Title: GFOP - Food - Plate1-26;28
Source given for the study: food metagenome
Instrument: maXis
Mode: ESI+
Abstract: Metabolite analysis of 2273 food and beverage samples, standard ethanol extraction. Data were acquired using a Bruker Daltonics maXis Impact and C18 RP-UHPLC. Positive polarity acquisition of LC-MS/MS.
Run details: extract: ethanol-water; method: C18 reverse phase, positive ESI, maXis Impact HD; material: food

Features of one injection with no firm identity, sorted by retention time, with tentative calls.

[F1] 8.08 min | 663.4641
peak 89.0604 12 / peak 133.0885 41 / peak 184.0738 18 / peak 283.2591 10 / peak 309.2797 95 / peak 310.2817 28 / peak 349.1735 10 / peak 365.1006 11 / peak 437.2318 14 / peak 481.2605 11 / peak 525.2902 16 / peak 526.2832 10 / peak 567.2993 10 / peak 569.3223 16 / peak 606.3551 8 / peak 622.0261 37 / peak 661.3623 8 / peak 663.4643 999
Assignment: Ion formula probably C33H68NaO11+. Another ion of the same compound would help confirm this.

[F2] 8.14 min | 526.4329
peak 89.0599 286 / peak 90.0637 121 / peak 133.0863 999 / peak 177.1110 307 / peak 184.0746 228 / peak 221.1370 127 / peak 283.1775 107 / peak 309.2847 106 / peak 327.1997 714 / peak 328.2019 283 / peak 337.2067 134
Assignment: Ion formula probably C27H60NO8+. This spectrum alone may not be enough to confirm it.

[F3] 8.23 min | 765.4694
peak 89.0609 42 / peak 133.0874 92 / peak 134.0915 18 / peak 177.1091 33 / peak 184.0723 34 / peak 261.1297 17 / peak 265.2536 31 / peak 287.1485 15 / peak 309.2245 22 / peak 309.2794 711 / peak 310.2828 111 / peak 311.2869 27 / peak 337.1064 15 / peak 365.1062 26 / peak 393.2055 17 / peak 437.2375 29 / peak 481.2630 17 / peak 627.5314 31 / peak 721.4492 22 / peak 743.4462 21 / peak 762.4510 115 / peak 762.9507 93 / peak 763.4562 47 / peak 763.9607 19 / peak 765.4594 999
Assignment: Small ions: 133.0874 C6H13O3+, 89.0609 C4H9O2+.

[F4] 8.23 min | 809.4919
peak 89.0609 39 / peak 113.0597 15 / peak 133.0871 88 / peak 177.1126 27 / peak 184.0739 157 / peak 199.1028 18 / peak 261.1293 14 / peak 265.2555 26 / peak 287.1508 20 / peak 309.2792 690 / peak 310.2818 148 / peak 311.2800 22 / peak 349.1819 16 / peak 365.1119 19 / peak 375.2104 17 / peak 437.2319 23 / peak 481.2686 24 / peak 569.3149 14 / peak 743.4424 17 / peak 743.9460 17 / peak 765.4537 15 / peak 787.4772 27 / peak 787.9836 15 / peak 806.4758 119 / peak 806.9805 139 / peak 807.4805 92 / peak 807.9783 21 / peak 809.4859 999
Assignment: Small ions: 133.0871 C6H13O3+, 89.0609 C4H9O2+.

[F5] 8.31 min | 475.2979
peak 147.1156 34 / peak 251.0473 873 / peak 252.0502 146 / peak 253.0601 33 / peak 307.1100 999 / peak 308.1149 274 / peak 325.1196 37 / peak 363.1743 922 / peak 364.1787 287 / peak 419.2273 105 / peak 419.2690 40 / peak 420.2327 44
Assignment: C28H44O4P+; most likely C28H43O4P as [M+H]+. No structure assigned. Likely class: Organic phosphoric acids and derivatives.
Chance of each structure for C28H43O4P [M+H]+: bis(2,4-ditert-butylphenyl) hydrogen phosphate, CC(C)(C)c1ccc(OP(=O)(O)Oc2ccc(C(C)(C)C)cc2C(C)(C)C)c(C(C)(C)C)c1 0.30; bis(2,6-ditert-butylphenyl) hydrogen phosphate, CC(C)(C)c1cccc(C(C)(C)C)c1OP(=O)(O)Oc1c(C(C)(C)C)cccc1C(C)(C)C 0.07; CC(C)(C)CC(C)(C)c1ccc(OP(=O)(O)Oc2ccc(C(C)(C)CC(C)(C)C)cc2)cc1 0.04; bis(3,5-ditert-butylphenyl) hydrogen phosphate, CC(C)(C)c1cc(OP(=O)(O)Oc2cc(C(C)(C)C)cc(C(C)(C)C)c2)cc(C(C)(C)C)c1 0.03; something else 0.56
Peak formulas, by exact mass: m/z 363.1743 C20H28O4P+; m/z 307.1100 C16H20O4P+; m/z 251.0473 C12H12O4P+

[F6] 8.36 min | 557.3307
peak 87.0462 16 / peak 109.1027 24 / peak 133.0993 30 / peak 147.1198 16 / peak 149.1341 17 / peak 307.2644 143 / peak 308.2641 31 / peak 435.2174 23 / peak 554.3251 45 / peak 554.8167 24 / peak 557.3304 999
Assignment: Small ions: 149.1341 C11H17+, 109.1027 C8H13+.

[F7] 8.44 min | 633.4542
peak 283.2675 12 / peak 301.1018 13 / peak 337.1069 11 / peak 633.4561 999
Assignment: Ion formula probably C32H66NaO10+. Another ion of the same compound would help confirm this.

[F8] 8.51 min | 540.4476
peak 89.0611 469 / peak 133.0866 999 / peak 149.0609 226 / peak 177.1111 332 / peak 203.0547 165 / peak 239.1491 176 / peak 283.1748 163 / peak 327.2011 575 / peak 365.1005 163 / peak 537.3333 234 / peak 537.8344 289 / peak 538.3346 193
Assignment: C28H62NO8+; most likely C28H58O8 as [M+NH4]+. No structure assigned.
Chance of each structure for C28H58O8 [M+NH4]+: CCCCCCCCCCCCCCOCCOCCOCCOCCOCCOCCOCCO 0.36; CCCCCCCCCCCCC(C)OCCOCCOCCOCCOCCOCCOCCO (in silico) 0.05; something else 0.59
Peak formulas, by exact mass: m/z 327.2011 C14H31O8+; m/z 239.1491 C10H23O6+; m/z 149.0609 C9H9O2+
